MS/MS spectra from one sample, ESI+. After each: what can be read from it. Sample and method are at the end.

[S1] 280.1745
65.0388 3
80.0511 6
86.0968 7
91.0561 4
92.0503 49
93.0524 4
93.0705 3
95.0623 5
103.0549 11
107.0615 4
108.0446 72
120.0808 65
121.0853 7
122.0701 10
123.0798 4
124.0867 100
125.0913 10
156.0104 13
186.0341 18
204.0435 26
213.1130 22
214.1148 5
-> Likely formula C15H22N2O3 ([M+H]+, ion C15H23N2O3+). Likely class: Carboxylic acids and derivatives. What was isolated is the M+1 isotope of that ion. RT = 3.3 min

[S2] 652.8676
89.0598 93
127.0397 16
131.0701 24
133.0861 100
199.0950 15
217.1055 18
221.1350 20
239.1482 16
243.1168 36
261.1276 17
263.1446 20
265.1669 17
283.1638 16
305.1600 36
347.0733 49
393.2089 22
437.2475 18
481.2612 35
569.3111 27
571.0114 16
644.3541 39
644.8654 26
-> Small ions: 133.0861 C6H13O3+, 127.0397 C6H7O3+, 89.0598 C4H9O2+. RT = 4.0 min

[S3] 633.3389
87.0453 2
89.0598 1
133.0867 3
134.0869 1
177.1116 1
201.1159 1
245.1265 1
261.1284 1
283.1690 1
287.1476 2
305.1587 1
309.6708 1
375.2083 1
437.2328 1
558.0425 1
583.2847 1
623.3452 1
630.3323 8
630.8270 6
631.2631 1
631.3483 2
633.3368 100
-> Small ions: 133.0867 C6H13O3+, 89.0598 C4H9O2+. RT = 4.0 min

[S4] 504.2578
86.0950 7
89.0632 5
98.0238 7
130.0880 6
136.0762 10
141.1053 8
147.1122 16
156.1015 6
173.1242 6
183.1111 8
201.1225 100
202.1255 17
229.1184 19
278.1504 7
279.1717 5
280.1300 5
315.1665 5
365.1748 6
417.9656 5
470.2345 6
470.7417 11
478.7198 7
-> Small ions: 147.1122 C6H15N2O2+, 136.0762 C8H10NO+, 98.0238 C4H4NO2+. RT = 3.9 min

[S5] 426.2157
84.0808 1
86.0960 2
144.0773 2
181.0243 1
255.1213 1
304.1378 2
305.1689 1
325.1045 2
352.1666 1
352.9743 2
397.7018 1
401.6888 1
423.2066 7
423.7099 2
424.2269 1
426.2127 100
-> Small ions: 86.0960 C5H12N+, 84.0808 C5H10N+. RT = 3.8 min

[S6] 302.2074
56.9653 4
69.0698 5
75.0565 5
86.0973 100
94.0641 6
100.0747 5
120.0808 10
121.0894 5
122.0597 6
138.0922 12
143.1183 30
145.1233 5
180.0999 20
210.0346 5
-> Small ions: 143.1183 C7H15N2O+, 138.0922 C8H12NO+, 120.0808 C8H10N+. RT = 3.4 min

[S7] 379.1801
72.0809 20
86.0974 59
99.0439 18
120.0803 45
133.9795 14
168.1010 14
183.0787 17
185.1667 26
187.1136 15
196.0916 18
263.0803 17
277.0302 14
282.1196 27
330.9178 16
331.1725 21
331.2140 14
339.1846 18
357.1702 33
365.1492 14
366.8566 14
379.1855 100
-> Small ions: 120.0803 C8H10N+, 72.0809 C4H10N+. RT = 3.7 min

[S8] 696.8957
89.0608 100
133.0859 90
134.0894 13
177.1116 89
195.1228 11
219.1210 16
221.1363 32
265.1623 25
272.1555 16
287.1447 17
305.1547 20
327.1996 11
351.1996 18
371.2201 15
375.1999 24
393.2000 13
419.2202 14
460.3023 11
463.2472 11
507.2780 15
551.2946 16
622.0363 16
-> Small ions: 133.0859 C6H13O3+. RT = 4.1 min

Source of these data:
Organism: Homo sapiens
Acquired on: maXis
Sample: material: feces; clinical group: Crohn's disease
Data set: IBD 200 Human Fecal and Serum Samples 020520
Keywords: human, fecal, IBD
